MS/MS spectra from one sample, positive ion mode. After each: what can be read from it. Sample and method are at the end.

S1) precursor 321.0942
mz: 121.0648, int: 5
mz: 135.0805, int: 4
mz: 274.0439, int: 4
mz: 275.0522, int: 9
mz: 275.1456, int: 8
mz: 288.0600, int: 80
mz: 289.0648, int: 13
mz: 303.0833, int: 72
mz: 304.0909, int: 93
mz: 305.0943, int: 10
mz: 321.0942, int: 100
Mass differences fit H2O to 303.0833. Fragments with one fitting formula: 121.0648 C8H9O+. Formula candidates: C14H18NaO7+ (68% of fragment height); C11H17N2O9+ (71% of fragment height); C20H17O2S+ (71% of fragment height). Elutes at 218 s.

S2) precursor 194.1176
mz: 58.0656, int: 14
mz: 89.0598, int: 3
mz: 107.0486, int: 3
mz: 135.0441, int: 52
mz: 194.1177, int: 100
C11H16NO2+; most likely C11H16NO2 as [M]+. No structure assigned. (p = 0.88). Elutes at 223 s.
Candidates for C11H16NO2 [M]+, with the chance of each: (4-carboxyphenyl)methyl-trimethylazanium, C[N+](C)(C)Cc1ccc(C(=O)O)cc1: 0.57; (3-carboxyphenyl)methyl-trimethylazanium, C[N+](C)(C)Cc1cccc(C(=O)O)c1: 0.06; other: 0.37
Peak assignments: m/z 194.1177 C11H16NO2+ precursor; m/z 135.0441 C8H7O2+; m/z 107.0486 C7H7O+; m/z 58.0656 C3H8N+

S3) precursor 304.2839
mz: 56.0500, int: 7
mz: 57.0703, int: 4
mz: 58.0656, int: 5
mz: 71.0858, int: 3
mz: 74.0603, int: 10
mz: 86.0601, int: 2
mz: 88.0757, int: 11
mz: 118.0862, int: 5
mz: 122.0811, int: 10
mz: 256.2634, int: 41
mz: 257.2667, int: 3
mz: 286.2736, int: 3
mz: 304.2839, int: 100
Tentatively N,N-bis(2-hydroxyethyl)tridecan-1-amine oxide, CCCCCCCCCCCCC[N+]([O-])(CCO)CCO or a related isomer (C17H37NO3, [M+H]+). (p = 0.56). Elutes at 224 s.
Candidates for C17H37NO3 [M+H]+, with the chance of each: N,N-bis(2-hydroxyethyl)tridecan-1-amine oxide, CCCCCCCCCCCCC[N+]([O-])(CCO)CCO: 0.56; other: 0.44
Peak assignments: m/z 304.2839 C17H38NO3+ precursor; m/z 286.2736 C17H36NO2+; m/z 256.2634 C16H34NO+; m/z 122.0811 C4H12NO3+; m/z 118.0862 C5H12NO2+; m/z 88.0757 C4H10NO+; m/z 86.0601 C4H8NO+; m/z 74.0603 C3H8NO+; m/z 71.0858 C5H11+; m/z 58.0656 C3H8N+; m/z 57.0703 C4H9+; m/z 56.0500 C3H6N+

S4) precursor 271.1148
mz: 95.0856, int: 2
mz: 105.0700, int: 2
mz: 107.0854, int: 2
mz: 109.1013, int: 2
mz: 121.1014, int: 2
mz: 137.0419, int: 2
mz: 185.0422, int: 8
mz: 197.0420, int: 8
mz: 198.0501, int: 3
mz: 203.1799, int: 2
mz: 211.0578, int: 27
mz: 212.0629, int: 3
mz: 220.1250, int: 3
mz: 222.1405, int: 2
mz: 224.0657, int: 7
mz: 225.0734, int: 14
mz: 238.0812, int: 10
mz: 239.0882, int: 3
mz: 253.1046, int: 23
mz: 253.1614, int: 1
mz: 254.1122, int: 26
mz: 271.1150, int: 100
Ion formula probably C17H19OS+. (p = 0.65). Elutes at 225 s.
Peak assignments: m/z 271.1150 C17H19OS+ precursor; m/z 254.1122 C17H18S+•; m/z 253.1046 C17H17S+; m/z 239.0882 C16H15S+; m/z 238.0812 C16H14S+•; m/z 225.0734 C15H13S+; m/z 224.0657 C15H12S+•; m/z 220.1250 C17H16+•; m/z 211.0578 C14H11S+; m/z 198.0501 C13H10S+•; m/z 197.0420 C13H9S+; m/z 185.0422 C12H9S+; m/z 137.0419 C8H9S+; m/z 121.1014 C9H13+; m/z 109.1013 C8H13+; m/z 107.0854 C8H11+; m/z 105.0700 C8H9+; m/z 95.0856 C7H11+

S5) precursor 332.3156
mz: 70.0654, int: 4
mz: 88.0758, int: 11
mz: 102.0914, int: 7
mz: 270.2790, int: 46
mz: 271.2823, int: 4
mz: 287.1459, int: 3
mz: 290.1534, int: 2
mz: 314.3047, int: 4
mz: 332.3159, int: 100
C19H42NO3+; most likely C19H41NO3 as [M+H]+. No structure assigned. (p = 0.90). Elutes at 225 s.
Candidates for C19H41NO3 [M+H]+, with the chance of each: CCCCCCCCCCCCCN(CCO)CCOCCO (in silico): 0.20; other: 0.80
Peak assignments: m/z 332.3159 C19H42NO3+ precursor; m/z 314.3047 C19H40NO2+; m/z 270.2790 C17H36NO+; m/z 102.0914 C5H12NO+; m/z 88.0758 C4H10NO+; m/z 70.0654 C4H8N+

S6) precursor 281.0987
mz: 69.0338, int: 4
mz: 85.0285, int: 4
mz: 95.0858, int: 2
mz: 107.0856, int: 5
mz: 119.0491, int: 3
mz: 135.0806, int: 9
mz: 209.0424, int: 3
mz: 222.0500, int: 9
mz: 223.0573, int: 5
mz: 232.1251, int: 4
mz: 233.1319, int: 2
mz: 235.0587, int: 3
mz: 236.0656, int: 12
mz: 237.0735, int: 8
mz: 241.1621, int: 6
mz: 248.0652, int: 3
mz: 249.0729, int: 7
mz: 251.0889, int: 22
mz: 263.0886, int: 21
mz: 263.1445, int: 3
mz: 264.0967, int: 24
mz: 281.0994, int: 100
Mass differences fit H2O to 263.0886, CH2O to 251.0889, CH4O to 249.0729. Fragments with one fitting formula: 135.0806 C9H11O+, 107.0856 C8H11+, 95.0858 C7H11+, 85.0285 C4H5O2+, 69.0338 C4H5O+. Formula candidates: C12H18NaO6+ (88% of fragment height); C10H21N2O3S2+ (85% of fragment height). Elutes at 226 s.

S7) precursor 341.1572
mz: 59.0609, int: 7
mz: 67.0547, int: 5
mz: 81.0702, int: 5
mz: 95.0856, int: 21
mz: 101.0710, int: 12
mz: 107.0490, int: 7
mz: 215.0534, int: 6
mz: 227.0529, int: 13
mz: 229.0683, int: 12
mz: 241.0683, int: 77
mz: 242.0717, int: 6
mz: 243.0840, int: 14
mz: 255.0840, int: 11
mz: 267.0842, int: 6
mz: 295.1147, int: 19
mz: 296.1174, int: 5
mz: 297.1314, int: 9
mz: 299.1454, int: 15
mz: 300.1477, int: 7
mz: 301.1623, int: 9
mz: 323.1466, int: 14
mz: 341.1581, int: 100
Ion formula probably C15H26NaO7+. The call may need more than this one scan. (p = 0.63). Elutes at 227 s.
Peak assignments: m/z 341.1581 C15H26NaO7+ precursor; m/z 323.1466 C15H24NaO6+; m/z 297.1314 C13H22NaO6+; m/z 295.1147 C13H20NaO6+; m/z 267.0842 C11H16NaO6+; m/z 255.0840 C10H16NaO6+; m/z 243.0840 C9H16NaO6+; m/z 241.0683 C9H14NaO6+; m/z 229.0683 C8H14NaO6+; m/z 227.0529 C8H12NaO6+; m/z 215.0534 C7H12NaO6+; m/z 107.0490 C7H7O+; m/z 95.0856 C7H11+; m/z 81.0702 C6H9+; m/z 67.0547 C5H7+

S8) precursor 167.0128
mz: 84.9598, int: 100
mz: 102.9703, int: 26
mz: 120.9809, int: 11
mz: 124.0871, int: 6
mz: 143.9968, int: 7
Reads as inorganic or metal-containing ion. (p = 0.80). Elutes at 229 s.

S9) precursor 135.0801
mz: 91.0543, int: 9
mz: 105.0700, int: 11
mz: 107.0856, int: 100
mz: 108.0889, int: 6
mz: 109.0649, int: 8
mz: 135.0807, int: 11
C9H11O+; most likely C9H10O as [M+H]+. No structure assigned. (p = 0.88). Elutes at 231 s.
Candidates for C9H10O [M+H]+, with the chance of each: 3,4-Dimethylbenzaldehyde, Cc1ccc(C=O)cc1C: 0.15; 2,4-Dimethylbenzaldehyde, Cc1ccc(C=O)c(C)c1: 0.07; 3,5-Dimethylbenzaldehyde, Cc1cc(C)cc(C=O)c1: 0.04; other: 0.74
Peak assignments: m/z 135.0807 C9H11O+ precursor; m/z 109.0649 C7H9O+; m/z 107.0856 C8H11+; m/z 105.0700 C8H9+; m/z 91.0543 C7H7+

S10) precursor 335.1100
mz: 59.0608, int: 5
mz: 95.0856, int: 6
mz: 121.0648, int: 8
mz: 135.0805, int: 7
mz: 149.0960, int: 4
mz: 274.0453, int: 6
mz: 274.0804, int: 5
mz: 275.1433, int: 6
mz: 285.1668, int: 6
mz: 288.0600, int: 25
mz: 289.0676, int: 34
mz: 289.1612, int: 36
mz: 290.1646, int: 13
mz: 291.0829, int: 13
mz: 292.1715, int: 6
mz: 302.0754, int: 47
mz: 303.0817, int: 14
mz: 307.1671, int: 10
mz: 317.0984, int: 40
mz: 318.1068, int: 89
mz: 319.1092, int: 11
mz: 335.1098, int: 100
Mass differences fit C2H6O to 289.0676. Formula candidates: C13H15N6O5+ (66% of fragment height); C18H17F2O4+ (60% of fragment height). If right, neutral C13H14N6O5, [M+H]+. Under C13H15N6O5+: fragments: 317.0984 C13H13N6O4+, 291.0829 C11H11N6O4+, 289.0676 C11H9N6O4+, 274.0453 C12H8N3O5+, 135.0805 C9H11O+, 121.0648 C8H9O+, 95.0856 C7H11+, 59.0608 C2H7N2+. Elutes at 231 s.

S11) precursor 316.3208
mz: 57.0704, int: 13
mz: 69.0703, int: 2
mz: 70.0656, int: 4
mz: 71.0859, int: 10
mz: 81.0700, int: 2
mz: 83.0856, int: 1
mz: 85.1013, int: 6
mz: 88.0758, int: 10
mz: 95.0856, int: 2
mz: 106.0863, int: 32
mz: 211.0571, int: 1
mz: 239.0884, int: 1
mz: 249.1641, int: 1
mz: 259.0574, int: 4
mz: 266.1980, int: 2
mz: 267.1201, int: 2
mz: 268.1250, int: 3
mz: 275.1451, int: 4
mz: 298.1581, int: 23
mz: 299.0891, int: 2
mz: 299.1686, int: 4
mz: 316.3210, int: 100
Ion formula probably C19H42NO2+. (p = 0.72). Elutes at 233 s.
Candidates for C19H38O2 [M+NH4]+, with the chance of each: FA 19:0, CCCCCCCCCCCCCCCCCCC(=O)O: 0.26; Methyl stearate, CCCCCCCCCCCCCCCCCC(=O)OC: 0.12; other: 0.62
Peak assignments: m/z 316.3210 C19H42NO2+ precursor; m/z 106.0863 C4H12NO2+; m/z 95.0856 C7H11+; m/z 88.0758 C4H10NO+; m/z 85.1013 C6H13+; m/z 83.0856 C6H11+; m/z 81.0700 C6H9+; m/z 71.0859 C5H11+; m/z 70.0656 C4H8N+; m/z 69.0703 C5H9+; m/z 57.0704 C4H9+

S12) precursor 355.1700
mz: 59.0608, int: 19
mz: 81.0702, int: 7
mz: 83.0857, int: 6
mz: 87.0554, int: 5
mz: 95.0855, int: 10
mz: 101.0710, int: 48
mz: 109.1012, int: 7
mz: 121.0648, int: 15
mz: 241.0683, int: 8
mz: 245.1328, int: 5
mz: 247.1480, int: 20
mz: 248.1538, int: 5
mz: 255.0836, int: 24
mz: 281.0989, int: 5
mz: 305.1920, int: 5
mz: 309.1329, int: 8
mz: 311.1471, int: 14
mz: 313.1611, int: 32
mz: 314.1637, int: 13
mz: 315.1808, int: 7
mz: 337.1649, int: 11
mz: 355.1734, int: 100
Fragments with one fitting formula: 121.0648 C8H9O+, 109.1012 C8H13+, 101.0710 C4H9N2O+, 95.0855 C7H11+, 87.0554 C3H7N2O+, 83.0857 C6H11+, 81.0702 C6H9+, 59.0608 C2H7N2+. Elutes at 236 s.

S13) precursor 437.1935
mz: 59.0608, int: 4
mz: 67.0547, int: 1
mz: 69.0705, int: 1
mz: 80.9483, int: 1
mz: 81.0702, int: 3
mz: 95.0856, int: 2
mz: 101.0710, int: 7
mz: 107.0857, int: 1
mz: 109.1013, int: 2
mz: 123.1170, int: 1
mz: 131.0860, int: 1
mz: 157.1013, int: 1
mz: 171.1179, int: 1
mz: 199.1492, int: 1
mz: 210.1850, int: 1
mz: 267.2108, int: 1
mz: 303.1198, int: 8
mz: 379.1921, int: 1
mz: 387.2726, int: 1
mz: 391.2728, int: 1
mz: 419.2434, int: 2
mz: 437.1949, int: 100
Ion formula probably C24H30NaO6+. (p = 0.79). Elutes at 238 s.
Peak assignments: m/z 437.1949 C24H30NaO6+ precursor; m/z 379.1921 C24H27O4+; m/z 303.1198 C15H20NaO5+; m/z 267.2108 C20H27+; m/z 199.1492 C15H19+; m/z 171.1179 C13H15+; m/z 157.1013 C12H13+; m/z 131.0860 C10H11+; m/z 123.1170 C9H15+; m/z 109.1013 C8H13+; m/z 107.0857 C8H11+; m/z 95.0856 C7H11+; m/z 81.0702 C6H9+; m/z 69.0705 C5H9+; m/z 67.0547 C5H7+

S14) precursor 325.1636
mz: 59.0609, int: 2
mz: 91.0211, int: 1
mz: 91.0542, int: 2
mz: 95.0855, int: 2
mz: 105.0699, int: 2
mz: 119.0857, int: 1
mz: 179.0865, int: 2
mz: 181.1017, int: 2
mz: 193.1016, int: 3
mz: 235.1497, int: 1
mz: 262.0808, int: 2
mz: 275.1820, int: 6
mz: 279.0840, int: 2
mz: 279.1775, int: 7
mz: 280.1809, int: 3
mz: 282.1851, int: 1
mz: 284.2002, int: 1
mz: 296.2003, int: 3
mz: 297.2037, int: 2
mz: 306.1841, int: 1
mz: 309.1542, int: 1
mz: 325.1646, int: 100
Fragments with one fitting formula: 119.0857 C9H11+, 105.0699 C8H9+, 95.0855 C7H11+, 91.0542 C7H7+, 59.0609 C2H7N2+. Commonly read as 91.0542 (benzyl or tropylium), though other structures fit. Elutes at 238 s.

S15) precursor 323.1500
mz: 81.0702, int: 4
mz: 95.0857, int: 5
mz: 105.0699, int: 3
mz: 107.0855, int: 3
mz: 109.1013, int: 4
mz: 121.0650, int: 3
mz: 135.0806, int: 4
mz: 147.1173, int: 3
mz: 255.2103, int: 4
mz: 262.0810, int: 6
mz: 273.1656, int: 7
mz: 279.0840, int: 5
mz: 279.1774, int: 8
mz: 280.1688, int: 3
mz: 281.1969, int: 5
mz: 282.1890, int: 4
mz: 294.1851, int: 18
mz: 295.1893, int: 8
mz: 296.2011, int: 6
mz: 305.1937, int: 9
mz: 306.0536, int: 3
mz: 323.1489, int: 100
Mass differences fit C6H8O6 to 147.1173. Fragments with one fitting formula: 147.1173 C11H15+, 135.0806 C9H11O+, 121.0650 C8H9O+, 109.1013 C8H13+, 107.0855 C8H11+, 105.0699 C8H9+, 95.0857 C7H11+, 81.0702 C6H9+. Elutes at 243 s.

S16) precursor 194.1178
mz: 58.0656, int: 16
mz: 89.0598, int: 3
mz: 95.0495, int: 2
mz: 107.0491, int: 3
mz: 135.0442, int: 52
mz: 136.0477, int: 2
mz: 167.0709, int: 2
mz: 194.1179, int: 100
C11H16NO2+; most likely C11H16NO2 as [M]+. No structure assigned. (p = 0.87). Elutes at 243 s.
Candidates for C11H16NO2 [M]+, with the chance of each: (4-carboxyphenyl)methyl-trimethylazanium, C[N+](C)(C)Cc1ccc(C(=O)O)cc1: 0.57; (3-carboxyphenyl)methyl-trimethylazanium, C[N+](C)(C)Cc1cccc(C(=O)O)c1: 0.06; other: 0.37
Peak assignments: m/z 194.1179 C11H16NO2+ precursor; m/z 135.0442 C8H7O2+; m/z 107.0491 C7H7O+; m/z 95.0495 C6H7O+; m/z 58.0656 C3H8N+

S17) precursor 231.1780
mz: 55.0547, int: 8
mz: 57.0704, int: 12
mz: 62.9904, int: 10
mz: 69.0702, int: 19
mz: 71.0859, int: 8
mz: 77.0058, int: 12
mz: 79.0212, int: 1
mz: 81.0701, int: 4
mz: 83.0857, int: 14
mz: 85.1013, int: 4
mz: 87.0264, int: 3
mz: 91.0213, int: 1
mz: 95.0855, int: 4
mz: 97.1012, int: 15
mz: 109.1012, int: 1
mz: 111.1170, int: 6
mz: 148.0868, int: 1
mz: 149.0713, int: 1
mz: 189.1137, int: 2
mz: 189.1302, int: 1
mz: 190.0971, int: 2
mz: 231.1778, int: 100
C13H27OS+; most likely C13H26OS as [M+H]+. No structure assigned. (p = 0.76). Elutes at 247 s.
Candidates for C13H26OS [M+H]+, with the chance of each: 1-sulfinyltridecane, CCCCCCCCCCCCC=S=O: 0.11; other: 0.89
Peak assignments: m/z 231.1778 C13H27OS+ precursor; m/z 189.1302 C10H21OS+; m/z 111.1170 C8H15+; m/z 109.1012 C8H13+; m/z 97.1012 C7H13+; m/z 95.0855 C7H11+; m/z 91.0213 C3H7OS+; m/z 87.0264 C4H7S+; m/z 85.1013 C6H13+; m/z 83.0857 C6H11+; m/z 81.0701 C6H9+; m/z 79.0212 C2H7OS+; m/z 77.0058 C2H5OS+; m/z 71.0859 C5H11+; m/z 69.0702 C5H9+; m/z 62.9904 CH3OS+; m/z 57.0704 C4H9+; m/z 55.0547 C4H7+

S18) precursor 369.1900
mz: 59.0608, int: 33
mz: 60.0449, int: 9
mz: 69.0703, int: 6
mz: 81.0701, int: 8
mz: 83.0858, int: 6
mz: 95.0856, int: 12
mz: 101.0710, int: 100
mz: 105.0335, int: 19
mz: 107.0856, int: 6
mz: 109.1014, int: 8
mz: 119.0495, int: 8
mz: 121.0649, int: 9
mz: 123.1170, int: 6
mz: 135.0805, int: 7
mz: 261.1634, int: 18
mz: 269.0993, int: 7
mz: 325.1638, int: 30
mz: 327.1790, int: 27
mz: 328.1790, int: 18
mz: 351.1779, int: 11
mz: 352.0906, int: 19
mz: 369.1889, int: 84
Ion formula probably C17H30NaO7+. Elutes at 248 s.

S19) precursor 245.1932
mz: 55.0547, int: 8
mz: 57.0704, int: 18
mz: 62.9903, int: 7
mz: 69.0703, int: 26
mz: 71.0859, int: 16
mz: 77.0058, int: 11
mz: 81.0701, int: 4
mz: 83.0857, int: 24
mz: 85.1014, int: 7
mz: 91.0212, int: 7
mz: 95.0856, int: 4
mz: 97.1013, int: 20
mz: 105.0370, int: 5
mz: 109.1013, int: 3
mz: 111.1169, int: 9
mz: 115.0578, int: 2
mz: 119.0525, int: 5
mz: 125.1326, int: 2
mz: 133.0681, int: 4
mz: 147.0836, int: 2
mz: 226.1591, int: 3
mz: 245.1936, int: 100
C14H29OS+; most likely C14H28OS as [M+H]+. No structure assigned. (p = 0.80). Elutes at 250 s.
Peak assignments: m/z 245.1936 C14H29OS+ precursor; m/z 147.0836 C7H15OS+; m/z 133.0681 C6H13OS+; m/z 125.1326 C9H17+; m/z 119.0525 C5H11OS+; m/z 115.0578 C6H11S+; m/z 111.1169 C8H15+; m/z 109.1013 C8H13+; m/z 105.0370 C4H9OS+; m/z 97.1013 C7H13+; m/z 95.0856 C7H11+; m/z 91.0212 C3H7OS+; m/z 85.1014 C6H13+; m/z 83.0857 C6H11+; m/z 81.0701 C6H9+; m/z 77.0058 C2H5OS+; m/z 71.0859 C5H11+; m/z 69.0703 C5H9+; m/z 62.9903 CH3OS+; m/z 57.0704 C4H9+; m/z 55.0547 C4H7+

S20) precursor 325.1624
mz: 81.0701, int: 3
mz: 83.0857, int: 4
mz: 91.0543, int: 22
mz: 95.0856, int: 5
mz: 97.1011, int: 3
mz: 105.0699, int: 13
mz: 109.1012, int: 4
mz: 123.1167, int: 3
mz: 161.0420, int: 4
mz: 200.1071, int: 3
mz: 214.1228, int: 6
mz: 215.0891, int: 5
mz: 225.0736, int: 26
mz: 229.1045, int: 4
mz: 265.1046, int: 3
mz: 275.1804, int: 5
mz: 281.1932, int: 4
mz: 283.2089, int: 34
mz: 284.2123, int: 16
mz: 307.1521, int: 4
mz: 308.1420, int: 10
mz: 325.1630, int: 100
Ion formula probably C15H26NaO6+. (p = 0.59). Elutes at 254 s.
Peak assignments: m/z 325.1630 C15H26NaO6+ precursor; m/z 307.1521 C15H24NaO5+; m/z 265.1046 C12H18NaO5+; m/z 229.1045 C9H18NaO5+; m/z 225.0736 C9H14NaO5+; m/z 215.0891 C8H16NaO5+; m/z 161.0420 C4H10NaO5+; m/z 123.1167 C9H15+; m/z 109.1012 C8H13+; m/z 105.0699 C8H9+; m/z 97.1011 C7H13+; m/z 95.0856 C7H11+; m/z 91.0543 C7H7+; m/z 83.0857 C6H11+; m/z 81.0701 C6H9+

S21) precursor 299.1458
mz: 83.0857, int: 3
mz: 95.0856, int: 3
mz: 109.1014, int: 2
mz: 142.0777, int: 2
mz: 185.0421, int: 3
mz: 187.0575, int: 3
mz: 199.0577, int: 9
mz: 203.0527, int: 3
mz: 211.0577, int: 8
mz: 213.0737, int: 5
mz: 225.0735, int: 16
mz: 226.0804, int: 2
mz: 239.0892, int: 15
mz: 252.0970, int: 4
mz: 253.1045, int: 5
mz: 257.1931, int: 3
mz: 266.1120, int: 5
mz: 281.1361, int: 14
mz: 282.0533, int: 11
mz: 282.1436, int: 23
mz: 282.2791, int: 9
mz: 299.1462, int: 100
Mass differences fit H2O to 281.1361, C2H6O to 253.1045. Fragments with one fitting formula: 109.1014 C8H13+, 95.0856 C7H11+, 83.0857 C6H11+. Formula candidates: C13H24NaO6+ (84% of fragment height). Elutes at 256 s.

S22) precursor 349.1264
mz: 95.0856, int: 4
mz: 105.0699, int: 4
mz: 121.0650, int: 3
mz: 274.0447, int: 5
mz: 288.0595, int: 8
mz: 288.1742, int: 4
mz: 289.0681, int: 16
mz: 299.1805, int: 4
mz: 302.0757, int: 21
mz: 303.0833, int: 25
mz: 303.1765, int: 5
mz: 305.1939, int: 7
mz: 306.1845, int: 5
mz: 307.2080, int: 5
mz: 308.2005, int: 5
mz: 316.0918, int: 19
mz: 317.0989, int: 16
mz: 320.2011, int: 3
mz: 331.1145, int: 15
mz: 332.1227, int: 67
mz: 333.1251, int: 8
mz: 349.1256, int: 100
Ion formula probably C16H22NaO7+. This ion alone may not settle the call. (p = 0.57). Elutes at 257 s.
Peak assignments: m/z 349.1256 C16H22NaO7+ precursor; m/z 332.1227 C16H21NaO6+•; m/z 331.1145 C16H20NaO6+; m/z 317.0989 C15H18NaO6+; m/z 303.0833 C14H16NaO6+; m/z 289.0681 C13H14NaO6+; m/z 121.0650 C8H9O+; m/z 105.0699 C8H9+; m/z 95.0856 C7H11+

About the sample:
Source given for the study: environmental samples
Mass spectrometer: Q Exactive
Study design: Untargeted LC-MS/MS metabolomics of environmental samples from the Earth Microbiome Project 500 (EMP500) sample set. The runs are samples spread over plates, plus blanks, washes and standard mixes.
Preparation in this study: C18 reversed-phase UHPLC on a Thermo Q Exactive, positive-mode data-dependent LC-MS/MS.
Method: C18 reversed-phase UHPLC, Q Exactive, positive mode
Data set: EMP 500 Metabolomics
Accession: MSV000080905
